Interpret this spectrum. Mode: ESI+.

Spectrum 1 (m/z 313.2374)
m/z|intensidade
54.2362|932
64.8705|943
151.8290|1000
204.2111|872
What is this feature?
Tentative composition C18H33O4+. Another ion of the same compound would help confirm this. Some main peaks are unassigned, so the spectrum may be mixed. The spectrum may be mixed. RT = 9.2 min Collision energy 30.

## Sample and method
Organism or sample type: Caenorhabditis elegans
Mass spectrometer: Thermo Orbitrap ID-X Tribrid
Medium: NGM plates with OP50, 51 mM NaCl
Material: whole worms (day 1 adults)
Genotype: wild type
Method: positive mode lipidomics, C18
Time: day 1 adult
Run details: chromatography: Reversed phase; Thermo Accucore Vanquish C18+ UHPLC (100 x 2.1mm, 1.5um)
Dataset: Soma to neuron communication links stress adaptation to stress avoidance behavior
